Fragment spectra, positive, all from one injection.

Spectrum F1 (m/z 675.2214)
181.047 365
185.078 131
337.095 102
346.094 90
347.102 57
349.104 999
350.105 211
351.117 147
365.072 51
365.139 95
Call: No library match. Formula candidates: C23H39N4O19+ 0.12. Neutral losses: C12H20O10 to 351.117. Retention 3.5 min.

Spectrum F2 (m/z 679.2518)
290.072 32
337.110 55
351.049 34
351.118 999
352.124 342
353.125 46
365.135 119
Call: Tentative composition C38H40NaO10+. Retention 3.7 min.

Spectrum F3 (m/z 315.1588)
105.033 60 C7H5O+
105.068 113 C8H9+
107.048 999 C7H7O+
108.051 66
121.064 32
133.064 640 C9H9O+
134.068 58
149.059 135 C9H9O2+
165.069 36
183.080 68 C13H11O+
191.085 51
199.075 78 C13H11O2+
209.095 35
211.074 605 C14H11O2+
212.078 83
219.079 60 C16H11O+
231.114 71 C18H15+
236.084 34
237.089 202 C16H13O2+
238.095 32
249.090 103 C17H13O2+
249.123 28
253.085 75 C16H13O3+
259.110 75
262.098 91
263.105 30
277.119 149
278.125 33
Call: [M+H]+ of C19H22O4; probably Platyphyllonol, O=C(CCc1ccc(O)cc1)CC(O)CCc1ccc(O)cc1 or a near isomer. Retention 4.2 min.
Candidates for C19H22O4 [M+H]+, with the chance of each: Platyphyllonol, O=C(CCc1ccc(O)cc1)CC(O)CCc1ccc(O)cc1 (37%); none of these (63%)

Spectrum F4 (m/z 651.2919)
335.124 642
336.127 577
337.105 340
337.139 999 C19H22NaO4+
338.107 68
338.143 194
339.144 22
353.137 27
354.134 26
Call: [2M+Na]+ of C19H22O4; probably Platyphyllonol, O=C(CCc1ccc(O)cc1)CC(O)CCc1ccc(O)cc1 or a near isomer. Another ion of the same compound would help confirm this. Retention 4.2 min.

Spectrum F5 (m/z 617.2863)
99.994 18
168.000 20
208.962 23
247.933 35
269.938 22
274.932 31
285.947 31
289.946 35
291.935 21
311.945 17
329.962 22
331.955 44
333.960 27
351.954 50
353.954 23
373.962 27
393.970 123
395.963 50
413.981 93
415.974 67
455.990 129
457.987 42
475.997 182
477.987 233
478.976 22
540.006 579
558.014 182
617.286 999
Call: Tentative composition C38H42NaO6+. Another ion of the same compound would help confirm this. Much of the strong signal is not assigned to this ion. Retention 6.3 min.

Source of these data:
Species: Homo sapiens
Acquired on: maXis
Method: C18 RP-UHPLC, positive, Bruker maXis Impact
Clinical group: pregnant
Material: vaginal swab
Treatment: after probiotic supplement
Project: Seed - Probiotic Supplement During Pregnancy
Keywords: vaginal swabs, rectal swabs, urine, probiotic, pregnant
